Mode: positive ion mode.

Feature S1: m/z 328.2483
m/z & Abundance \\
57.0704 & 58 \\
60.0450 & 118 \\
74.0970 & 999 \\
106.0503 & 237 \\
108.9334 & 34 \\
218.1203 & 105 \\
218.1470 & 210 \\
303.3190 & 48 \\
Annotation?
Tentatively the lipid FA 15:1 amide of serine (C18H33NO4, [M+H]+). Retention time: 264 s.
Assigned peaks: 106.0503 C3H8NO3+ | 74.0970 C4H12N+ | 60.0450 C2H6NO+ | 57.0704 C4H9+

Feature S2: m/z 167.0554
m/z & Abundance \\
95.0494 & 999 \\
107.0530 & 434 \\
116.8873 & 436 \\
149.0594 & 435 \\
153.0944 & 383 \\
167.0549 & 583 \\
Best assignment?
Tentative composition C5H11O6+. Possibly formed in the source. Retention time: 312 s.

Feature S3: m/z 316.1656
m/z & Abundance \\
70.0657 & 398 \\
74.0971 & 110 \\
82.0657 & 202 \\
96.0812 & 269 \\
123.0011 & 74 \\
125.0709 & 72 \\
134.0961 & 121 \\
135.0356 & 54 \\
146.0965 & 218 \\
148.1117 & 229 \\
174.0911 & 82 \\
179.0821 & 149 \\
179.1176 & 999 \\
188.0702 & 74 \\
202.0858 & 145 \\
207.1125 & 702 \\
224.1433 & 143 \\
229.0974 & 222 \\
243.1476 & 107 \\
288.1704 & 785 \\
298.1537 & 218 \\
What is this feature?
Likely formula C17H21N3O3 ([M+H]+, ion C17H22N3O3+). Retention time: 134 s.
Assigned peaks: 288.1704 C16H22N3O2+ (CO lost) | 229.0974 C13H13N2O2+ (C4H9NO lost) | 224.1433 C16H18N+ (CH4N2O3 lost) | 207.1125 C11H15N2O2+ | 202.0858 C12H12NO2+ | 188.0702 C11H10NO2+ | 179.1176 C10H15N2O+ | 179.0821 C9H11N2O2+ | 174.0911 C11H12NO+ | 148.1117 C10H14N+ | 146.0965 C10H12N+ | 134.0961 C9H12N+ | 125.0709 C6H9N2O+ | 96.0812 C6H10N+ | 82.0657 C5H8N+ | 74.0971 C4H12N+ | 70.0657 C4H8N+

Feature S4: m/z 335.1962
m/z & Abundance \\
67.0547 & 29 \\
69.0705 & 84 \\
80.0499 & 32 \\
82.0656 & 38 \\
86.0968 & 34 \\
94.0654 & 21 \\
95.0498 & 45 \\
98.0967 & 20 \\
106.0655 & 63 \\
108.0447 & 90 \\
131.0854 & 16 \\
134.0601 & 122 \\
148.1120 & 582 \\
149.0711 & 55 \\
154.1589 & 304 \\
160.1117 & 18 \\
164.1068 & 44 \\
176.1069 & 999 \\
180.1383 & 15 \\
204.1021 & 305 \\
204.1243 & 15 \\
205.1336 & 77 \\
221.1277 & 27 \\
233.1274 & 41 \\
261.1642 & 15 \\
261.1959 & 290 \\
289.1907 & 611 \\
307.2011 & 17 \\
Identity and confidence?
Likely formula C18H26N2O4 ([M+H]+, ion C18H27N2O4+). Likely class: Carboxylic acids and derivatives. Retention time: 292 s.
Assigned peaks: 289.1907 C17H25N2O2+ (CH2O2 lost) | 261.1959 C16H25N2O+ (C2H2O3 lost) | 205.1336 C12H17N2O+ | 204.1021 C12H14NO2+ | 176.1069 C11H14NO+ | 164.1068 C10H14NO+ | 154.1589 C10H20N+ | 149.0711 C8H9N2O+ | 148.1120 C10H14N+ | 134.0601 C8H8NO+ | 108.0447 C6H6NO+ | 106.0655 C7H8N+ | 95.0498 C6H7O+ | 69.0705 C5H9+

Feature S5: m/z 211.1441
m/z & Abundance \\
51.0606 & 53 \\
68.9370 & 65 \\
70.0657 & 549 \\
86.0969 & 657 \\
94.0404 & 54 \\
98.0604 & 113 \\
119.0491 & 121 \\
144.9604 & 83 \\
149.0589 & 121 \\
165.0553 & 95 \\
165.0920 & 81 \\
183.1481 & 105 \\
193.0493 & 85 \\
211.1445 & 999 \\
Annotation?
Likely formula C11H18N2O2 ([M+H]+, ion C11H19N2O2+). Retention time: 154 s.
Chance of each structure: Cyclo(proline-leucine), CC(C)CC1NC(=O)C2CCCN2C1=O as [M+H]+ 0.10 | Pro-ile, CCC(C)C(NC(=O)C1CCCN1)C(=O)O as [M+H-H2O]+ 0.05 | none of these 0.85
Assigned peaks: 211.1445 precursor | 165.0920 C10H13O2+ (CH6N2 lost) | 119.0491 C8H7O+ (C3H12N2O lost) | 98.0604 C5H8NO+ | 86.0969 C5H12N+ | 70.0657 C4H8N+

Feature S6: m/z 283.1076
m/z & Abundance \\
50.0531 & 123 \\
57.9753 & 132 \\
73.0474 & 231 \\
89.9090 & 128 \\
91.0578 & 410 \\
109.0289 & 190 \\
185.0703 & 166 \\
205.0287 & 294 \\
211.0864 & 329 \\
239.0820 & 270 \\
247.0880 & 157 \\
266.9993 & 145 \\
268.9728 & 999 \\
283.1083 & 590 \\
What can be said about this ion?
Ion formula C16H15N2O3+; adduct and structure open. This scan alone may not settle the call. Retention time: 21 s.

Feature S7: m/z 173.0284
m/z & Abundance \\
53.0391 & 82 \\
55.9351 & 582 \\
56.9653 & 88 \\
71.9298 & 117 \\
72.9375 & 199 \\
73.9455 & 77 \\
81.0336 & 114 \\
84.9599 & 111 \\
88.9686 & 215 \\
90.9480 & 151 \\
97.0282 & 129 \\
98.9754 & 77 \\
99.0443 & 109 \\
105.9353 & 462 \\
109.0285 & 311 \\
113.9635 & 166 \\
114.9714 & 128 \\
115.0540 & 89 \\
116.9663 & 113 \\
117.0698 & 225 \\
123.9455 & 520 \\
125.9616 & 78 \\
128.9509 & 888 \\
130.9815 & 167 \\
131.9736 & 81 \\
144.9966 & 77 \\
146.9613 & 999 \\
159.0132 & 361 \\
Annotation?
Reads as inorganic or metal-containing ion. Retention time: 20 s.

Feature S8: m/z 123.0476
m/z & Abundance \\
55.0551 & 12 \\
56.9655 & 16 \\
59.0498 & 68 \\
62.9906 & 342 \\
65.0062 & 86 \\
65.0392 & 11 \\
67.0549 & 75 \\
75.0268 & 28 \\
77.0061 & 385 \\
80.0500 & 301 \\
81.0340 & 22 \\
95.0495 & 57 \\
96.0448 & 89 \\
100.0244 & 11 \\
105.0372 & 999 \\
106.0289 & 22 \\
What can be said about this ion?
Precursor loses H2O to 105.0372, C2H6O to 77.0061. Retention time: 18 s.

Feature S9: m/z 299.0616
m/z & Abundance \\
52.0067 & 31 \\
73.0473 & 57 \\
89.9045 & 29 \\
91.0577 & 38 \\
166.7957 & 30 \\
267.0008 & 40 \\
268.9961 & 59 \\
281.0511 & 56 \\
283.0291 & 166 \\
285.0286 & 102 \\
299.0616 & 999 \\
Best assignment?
Reads as metal adduct ion. Retention time: 95 s.

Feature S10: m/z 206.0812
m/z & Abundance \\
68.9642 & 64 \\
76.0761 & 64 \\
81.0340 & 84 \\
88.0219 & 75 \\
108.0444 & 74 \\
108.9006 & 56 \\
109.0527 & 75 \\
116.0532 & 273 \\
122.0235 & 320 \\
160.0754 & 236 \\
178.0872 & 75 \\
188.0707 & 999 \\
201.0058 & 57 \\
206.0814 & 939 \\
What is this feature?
Likely formula C11H11NO3 ([M+H]+, ion C11H12NO3+). Retention time: 24 s.
Chance of each structure for C11H11NO3 [M+H]+: C#CCCC(=O)Nc1c(O)cccc1O (in silico) 0.14 | 3-[(4-hydroxyanilino)methylidene]oxolan-2-one, O=C1OCCC1=CNc1ccc(O)cc1 0.05 | none of these 0.81
Assigned peaks: 206.0814 precursor | 188.0707 C11H10NO2+ (H2O lost) | 178.0872 C10H12NO2+ (CO lost) | 160.0754 C10H10NO+ (CH2O2 lost) | 122.0235 C6H4NO2+ (C5H8O lost) | 108.0444 C6H6NO+ (C5H6O2 lost) | 81.0340 C5H5O+

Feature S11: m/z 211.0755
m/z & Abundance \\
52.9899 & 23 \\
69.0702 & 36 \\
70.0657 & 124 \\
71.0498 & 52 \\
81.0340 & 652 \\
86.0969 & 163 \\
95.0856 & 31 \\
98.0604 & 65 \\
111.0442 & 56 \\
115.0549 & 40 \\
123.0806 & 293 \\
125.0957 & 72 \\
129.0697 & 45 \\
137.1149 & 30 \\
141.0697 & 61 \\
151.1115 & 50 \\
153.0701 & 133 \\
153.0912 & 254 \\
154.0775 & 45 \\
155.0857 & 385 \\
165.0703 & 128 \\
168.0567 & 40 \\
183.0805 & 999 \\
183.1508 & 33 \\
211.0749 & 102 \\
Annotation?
Precursor loses CO to 183.0805, CH2O2 to 165.0703. Low-mass fragments fit 165.0703 C13H9+, 155.0857 C12H11+, 141.0697 C11H9+, 86.0969 C5H12N+, 70.0657 C4H8N+. Retention time: 214 s.

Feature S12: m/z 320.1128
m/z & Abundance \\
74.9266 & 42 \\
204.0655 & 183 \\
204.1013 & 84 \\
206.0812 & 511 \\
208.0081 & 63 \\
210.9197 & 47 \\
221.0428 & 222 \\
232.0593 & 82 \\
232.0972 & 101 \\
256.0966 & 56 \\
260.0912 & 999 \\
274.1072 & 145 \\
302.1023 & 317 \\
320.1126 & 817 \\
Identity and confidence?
Likely formula C16H17NO6 ([M+H]+, ion C16H18NO6+). Retention time: 180 s.
Assigned peaks: 320.1126 precursor | 302.1023 C16H16NO5+ (H2O lost) | 274.1072 C15H16NO4+ (CH2O2 lost) | 256.0966 C15H14NO3+ (CH2O2 + H2O lost) | 232.0972 C13H14NO3+ (C3H4O3 lost) | 206.0812 C11H12NO3+ | 204.0655 C11H10NO3+

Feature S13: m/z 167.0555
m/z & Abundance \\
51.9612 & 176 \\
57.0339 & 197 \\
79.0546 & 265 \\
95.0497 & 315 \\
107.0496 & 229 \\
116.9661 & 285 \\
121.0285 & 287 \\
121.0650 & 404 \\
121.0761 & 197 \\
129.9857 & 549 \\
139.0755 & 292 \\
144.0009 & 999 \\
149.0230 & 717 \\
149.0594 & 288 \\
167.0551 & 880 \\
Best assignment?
Low-mass fragments fit 57.0339 C3H5O+. Retention time: 42 s.

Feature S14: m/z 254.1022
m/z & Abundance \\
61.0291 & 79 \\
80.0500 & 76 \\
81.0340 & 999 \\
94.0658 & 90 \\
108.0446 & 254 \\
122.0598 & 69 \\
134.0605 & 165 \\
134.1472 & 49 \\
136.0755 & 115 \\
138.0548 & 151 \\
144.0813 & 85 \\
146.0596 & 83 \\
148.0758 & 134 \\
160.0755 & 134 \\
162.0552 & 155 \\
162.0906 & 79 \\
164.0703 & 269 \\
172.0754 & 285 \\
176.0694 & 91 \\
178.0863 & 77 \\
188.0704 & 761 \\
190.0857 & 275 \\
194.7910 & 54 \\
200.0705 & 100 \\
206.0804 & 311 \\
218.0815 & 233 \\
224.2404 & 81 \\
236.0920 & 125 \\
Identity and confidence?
Likely formula C12H15NO5 ([M+H]+, ion C12H16NO5+). Retention time: 75 s.
Chance of each structure for C12H15NO5 [M+H]+: O=Cc1ccc2n1CC1(CC(O)C(CO)O1)OC2 0.27 | O=Cc1ccc2n1CC1(CC(O)C(O)CO1)OC2 0.15 | O=Cc1ccc2n1CC1(CC2)OC(O)C(CO)O1 0.05 | none of these 0.53
Assigned peaks: 236.0920 C12H14NO4+ (H2O lost) | 218.0815 C12H12NO3+ (2 H2O lost) | 200.0705 C12H10NO2+ (3 H2O lost) | 190.0857 C11H12NO2+ (CH2O2 + H2O lost) | 188.0704 C11H10NO2+ (CH6O3 lost) | 178.0863 C10H12NO2+ (C2H4O3 lost) | 172.0754 C11H10NO+ (CH6O4 lost) | 164.0703 C9H10NO2+ (C3H6O3 lost) | 162.0552 C9H8NO2+ (C3H8O3 lost) | 160.0755 C10H10NO+ (C2H6O4 lost) | 148.0758 C9H10NO+ | 146.0596 C9H8NO+ | 144.0813 C10H10N+ | 138.0548 C7H8NO2+ | 136.0755 C8H10NO+ | 134.0605 C8H8NO+ | 122.0598 C7H8NO+ | 108.0446 C6H6NO+ | 94.0658 C6H8N+ | 81.0340 C5H5O+ | 80.0500 C5H6N+ | 61.0291 C2H5O2+

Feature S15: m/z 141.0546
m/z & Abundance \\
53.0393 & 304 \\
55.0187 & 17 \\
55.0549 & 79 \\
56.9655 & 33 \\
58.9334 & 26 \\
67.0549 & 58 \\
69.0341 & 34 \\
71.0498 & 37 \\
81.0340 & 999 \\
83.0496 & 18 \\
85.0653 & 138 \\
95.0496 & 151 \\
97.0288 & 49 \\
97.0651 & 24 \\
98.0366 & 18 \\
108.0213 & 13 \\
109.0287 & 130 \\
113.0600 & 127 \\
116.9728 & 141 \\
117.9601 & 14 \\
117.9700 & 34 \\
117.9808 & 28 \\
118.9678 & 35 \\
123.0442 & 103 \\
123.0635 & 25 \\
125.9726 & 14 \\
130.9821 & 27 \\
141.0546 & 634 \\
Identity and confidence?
Likely formula C7H8O3 ([M+H]+, ion C7H9O3+). Retention time: 17 s.
Chance of each structure for C7H8O3 [M+H]+: COCc1ccc(C=O)o1 0.10 | 4-methoxycyclohex-4-ene-1,2-dione, COC1=CCC(=O)C(=O)C1 0.04 | 4-methoxycyclohex-4-ene-1,3-dione, COC1=CCC(=O)CC1=O 0.03 | none of these 0.83
Assigned peaks: 141.0546 precursor | 123.0442 C7H7O2+ (H2O lost) | 113.0600 C6H9O2+ (CO lost) | 109.0287 C6H5O2+ (CH4O lost) | 97.0288 C5H5O2+ (C2H4O lost) | 95.0496 C6H7O+ (CH2O2 lost) | 85.0653 C5H9O+ (C2O2 lost) | 81.0340 C5H5O+ (C2H4O2 lost) | 67.0549 C5H7+ (C2H2O3 lost) | 55.0549 C4H7+ (C3H2O3 lost) | 53.0393 C4H5+ (C3H4O3 lost)

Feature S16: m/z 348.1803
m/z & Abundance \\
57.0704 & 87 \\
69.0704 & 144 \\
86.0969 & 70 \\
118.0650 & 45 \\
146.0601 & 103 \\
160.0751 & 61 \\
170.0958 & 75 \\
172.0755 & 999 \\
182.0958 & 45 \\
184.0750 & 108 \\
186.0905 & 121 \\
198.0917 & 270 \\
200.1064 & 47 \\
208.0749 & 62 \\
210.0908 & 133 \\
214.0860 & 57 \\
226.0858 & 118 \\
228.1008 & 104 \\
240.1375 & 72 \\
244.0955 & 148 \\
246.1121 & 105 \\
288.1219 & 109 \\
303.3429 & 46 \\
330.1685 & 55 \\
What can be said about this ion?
Ion formula C19H26NO5+; adduct and structure open. This scan alone may not settle the call. Retention time: 229 s.
Assigned peaks: 246.1121 C14H16NO3+ | 214.0860 C13H12NO2+ | 200.1064 C13H14NO+ | 198.0917 C13H12NO+ | 184.0750 C12H10NO+ | 182.0958 C13H12N+ | 172.0755 C11H10NO+ | 170.0958 C12H12N+ | 160.0751 C10H10NO+ | 146.0601 C9H8NO+ | 118.0650 C8H8N+ | 86.0969 C5H12N+ | 69.0704 C5H9+ | 57.0704 C4H9+

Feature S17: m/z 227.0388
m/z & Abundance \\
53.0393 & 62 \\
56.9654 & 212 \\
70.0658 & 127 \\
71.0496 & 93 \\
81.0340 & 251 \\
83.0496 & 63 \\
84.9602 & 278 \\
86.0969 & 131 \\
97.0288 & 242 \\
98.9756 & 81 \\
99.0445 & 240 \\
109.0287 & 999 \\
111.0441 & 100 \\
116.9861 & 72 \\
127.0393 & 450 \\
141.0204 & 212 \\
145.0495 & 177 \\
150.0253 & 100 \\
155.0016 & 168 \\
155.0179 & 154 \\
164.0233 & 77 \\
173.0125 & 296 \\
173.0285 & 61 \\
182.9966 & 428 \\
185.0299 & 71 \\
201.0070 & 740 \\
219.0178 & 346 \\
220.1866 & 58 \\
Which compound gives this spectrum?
Low-mass fragments fit 127.0393 C6H7O3+, 111.0441 C6H7O2+, 109.0287 C6H5O2+, 99.0445 C5H7O2+, 97.0288 C5H5O2+, 83.0496 C5H7O+, 81.0340 C5H5O+, 71.0496 C4H7O+. Retention time: 19 s.

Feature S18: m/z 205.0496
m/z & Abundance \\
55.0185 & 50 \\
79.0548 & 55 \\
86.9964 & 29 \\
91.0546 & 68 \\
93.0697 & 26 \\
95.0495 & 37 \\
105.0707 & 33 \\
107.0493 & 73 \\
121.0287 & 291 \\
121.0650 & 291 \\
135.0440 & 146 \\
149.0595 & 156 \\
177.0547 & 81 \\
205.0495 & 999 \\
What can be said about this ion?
Likely formula C11H8O4 ([M+H]+, ion C11H9O4+). Retention time: 130 s.
Chance of each structure for C11H8O4 [M+H]+: 3-hydroxy-2-(4-hydroxyphenyl)pyran-4-one, O=c1ccoc(-c2ccc(O)cc2)c1O 0.09 | 6-[(E)-2-(furan-2-yl)ethenyl]-4-hydroxypyran-2-one, O=c1cc(O)cc(C=Cc2ccco2)o1 0.05 | none of these 0.86
Assigned peaks: 205.0495 precursor | 177.0547 C10H9O3+ (CO lost) | 149.0595 C9H9O2+ (C2O2 lost) | 135.0440 C8H7O2+ (C3H2O2 lost) | 121.0650 C8H9O+ (C3O3 lost) | 121.0287 C7H5O2+ (C4H4O2 lost) | 107.0493 C7H7O+ (C4H2O3 lost) | 105.0707 C8H9+ (C3O4 lost) | 91.0546 C7H7+ | 55.0185 C3H3O+

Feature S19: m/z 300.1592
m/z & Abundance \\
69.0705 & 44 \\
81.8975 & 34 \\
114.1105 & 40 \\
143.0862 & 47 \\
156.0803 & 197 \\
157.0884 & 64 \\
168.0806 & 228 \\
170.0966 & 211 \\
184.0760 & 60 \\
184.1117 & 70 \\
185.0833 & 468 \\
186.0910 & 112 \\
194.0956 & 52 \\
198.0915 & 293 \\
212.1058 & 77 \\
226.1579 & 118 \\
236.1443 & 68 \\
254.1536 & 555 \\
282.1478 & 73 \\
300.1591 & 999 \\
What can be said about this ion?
Likely formula C18H21NO3 ([M+H]+, ion C18H22NO3+). Retention time: 250 s.
Assigned peaks: 300.1591 precursor | 254.1536 C17H20NO+ (CH2O2 lost) | 236.1443 C17H18N+ (CH2O2 + H2O lost) | 198.0915 C13H12NO+ | 186.0910 C12H12NO+ | 185.0833 C12H11NO+• | 184.1117 C13H14N+ | 184.0760 C12H10NO+ | 170.0966 C12H12N+ | 168.0806 C12H10N+ | 157.0884 C11H11N+• | 156.0803 C11H10N+ | 143.0862 C11H11+ | 69.0705 C5H9+

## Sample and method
Listed for the study as a whole: Botrytis cinerea, Bacillus subtilis
MS platform: Q Exactive HF
Sample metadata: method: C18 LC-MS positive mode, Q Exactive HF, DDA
Title: Botrytis-Bacillus - Interaction
